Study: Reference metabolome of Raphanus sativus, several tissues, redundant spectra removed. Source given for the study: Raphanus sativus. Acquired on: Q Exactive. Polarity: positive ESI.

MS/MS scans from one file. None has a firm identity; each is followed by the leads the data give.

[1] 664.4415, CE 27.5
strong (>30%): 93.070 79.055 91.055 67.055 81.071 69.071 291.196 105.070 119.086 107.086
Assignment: Small ions: 119.086 C9H11+, 107.086 C8H11+, 105.070 C8H9+, 93.070 C7H9+, 91.055 C7H7+. Often a marker: 91.055 (benzyl or tropylium); isomers are possible. No confident formula. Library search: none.

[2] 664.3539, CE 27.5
strong (>30%): 67.055 [C5H7+] 241.144 [C13H21O4+] 93.071 [C7H9+] 79.055 [C6H7+] 121.101 [C9H13+] 109.102 [C8H13+] 81.071 [C6H9+] 229.144 [C12H21O4+] 55.055 [C4H7+] 81.034 [C5H5O+]
Assignment: C31H54NO14+; most likely C31H50O14 as [M+NH4]+. No structure assigned.

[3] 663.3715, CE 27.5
strong (>30%): 663.372 [C34H56NaO11+ precursor]
medium (5-30%): 491.261 [C25H40NaO8+] 67.055 [C5H7+] 61.029 [C2H5O2+]
weak (<5%): 85.029 [C4H5O2+] 109.102 [C8H13+] 81.071 [C6H9+] 79.055 [C6H7+] 413.179 [C18H30NaO9+] 69.034 [C4H5O+]
Assignment: Ion formula probably C34H56NaO11+.

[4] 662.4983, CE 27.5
strong (>30%): 67.055 [C5H7+] 81.071 [C6H9+] 93.070 [C7H9+] 335.258 [C21H35O3+] 79.055 [C6H7+] 529.389 [C33H53O5+] 91.055 [C7H7+] 95.086 [C7H11+] 107.086 [C8H11+] 105.070 [C8H9+]
Assignment: Ion formula probably C39H68NO7+.

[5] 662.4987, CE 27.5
strong (>30%): 87.045 [C4H7O2+] 93.071 [C7H9+] 79.055 [C6H7+] 91.055 [C7H7+] 81.071 [C6H9+] 105.070 [C8H9+]
medium (5-30%): 107.086 [C8H11+] 109.101 [C8H13+] 67.055 [C5H7+] 57.071 [C4H9+]
Assignment: Ion formula probably C39H68NO7+.

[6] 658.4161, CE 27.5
strong (>30%): 67.055 [C5H7+] 229.144 [C12H21O4+] 109.102 [C8H13+] 307.227 [C19H31O3+] 461.327 [C28H45O5+] 81.071 [C6H9+] 93.071 [C7H9+] 79.055 [C6H7+]
medium (5-30%): 173.118 [C9H17O3+] 95.086 [C7H11+]
Assignment: C34H60NO11+; most likely C34H56O11 as [M+NH4]+. No structure assigned.

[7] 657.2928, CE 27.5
strong (>30%): 625.266 [C35H37N4O7+ (CH4O lost)] 613.302 [C35H41N4O6+ (CO2 lost)] 597.272 [C34H37N4O6+ (C2H4O2 lost)]
medium (5-30%): 581.276 [C34H37N4O5+ (C2H4O3 lost)] 537.252 423.218 508.248 511.271 510.265 [C33H36NO4+] 495.239
Assignment: C36H41N4O8+; most likely C36H40N4O8 as [M+H]+. No structure assigned. Likely class: Tetrapyrroles and derivatives.

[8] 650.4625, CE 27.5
strong (>30%): 123.044 [C7H7O2+] 281.175 [C16H25O4+] 335.258 [C21H35O3+] 597.415 [C37H57O6+ (2 H2O + NH3 lost)] 67.055 [C5H7+] 263.164 [C16H23O3+] 337.201 [C19H29O5+]
medium (5-30%): 81.071 [C6H9+] 93.070 [C7H9+] 133.101 [C10H13+]
Assignment: Ion formula probably C37H64NO8+.

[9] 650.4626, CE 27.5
strong (>30%): 79.055 [C6H7+] 93.071 [C7H9+] 81.071 [C6H9+] 67.055 [C5H7+] 97.065 [C6H9O+] 91.055 [C7H7+] 69.071 [C5H9+] 95.086 [C7H11+] 307.226 119.086 [C9H11+]
Assignment: C37H64NO8+; most likely C37H60O8 as [M+NH4]+. No structure assigned.

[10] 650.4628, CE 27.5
strong (>30%): 79.055 [C6H7+] 93.070 [C7H9+] 67.055 [C5H7+] 97.065 [C6H9O+] 81.071 [C6H9+] 91.055 [C7H7+] 307.227 [C19H31O3+] 95.086 [C7H11+] 69.071 [C5H9+] 121.102 [C9H13+]
Assignment: C37H64NO8+; most likely C37H60O8 as [M+NH4]+. No structure assigned.

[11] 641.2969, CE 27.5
strong (>30%): 623.286 [C36H39N4O6+ (H2O lost)]
medium (5-30%): 605.276 [C36H37N4O5+ (2 H2O lost)] 550.257 [C30H36N3O7+ (C6H5N lost)] 547.271 477.229 591.260 [C35H35N4O5+ (CH6O2 lost)] 549.251 [C33H33N4O4+ (C3H8O3 lost)] 579.297 [C35H39N4O4+ (CH2O3 lost)] 545.253 487.249
Assignment: C36H41N4O7+; most likely C36H40N4O7 as [M+H]+. No structure assigned. Likely class: Tetrapyrroles and derivatives.

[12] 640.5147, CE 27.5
strong (>30%): 313.274 [C19H37O3+] 275.201 [C18H27O2+] 91.055 [C7H7+] 81.071 [C6H9+] 95.086 [C7H11+] 57.071 [C4H9+] 67.055 [C5H7+] 349.237 105.070 [C8H9+] 587.464
Assignment: Ion formula probably C37H70NO7+.

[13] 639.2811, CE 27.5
strong (>30%): 639.281 [C36H39N4O7+ precursor]
medium (5-30%): 449.197 [C27H29O6+] 579.261 [C34H35N4O5+ (C2H4O2 lost)] 477.190 [C26H27N3O6+•] 421.204 [C27H25N4O+] 464.220 463.217 [C34H27N2+]
weak (<5%): 624.257 621.271 [C36H37N4O6+ (H2O lost)] 564.237 [C33H32N4O5+•]
Assignment: C36H39N4O7+; most likely C36H38N4O7 as [M+H]+. No structure assigned. Likely class: Tetrapyrroles and derivatives.

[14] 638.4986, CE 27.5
strong (>30%): 311.258 [C19H35O3+] 69.071 [C5H9+] 585.451 55.055 [C4H7+] 67.055 [C5H7+] 83.086 [C6H11+] 97.102 [C7H13+] 81.071 [C6H9+] 93.071 [C7H9+] 91.055 [C7H7+]
Assignment: Ion formula probably C37H68NO7+.

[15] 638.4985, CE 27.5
strong (>30%): 505.389 [C31H53O5+] 311.258 [C19H35O3+] 81.071 [C6H9+] 69.071 [C5H9+] 83.086 [C6H11+] 67.055 [C5H7+] 55.055 [C4H7+] 93.071 [C7H9+] 79.055 [C6H7+] 91.055 [C7H7+]
Assignment: Ion formula probably C37H68NO7+.
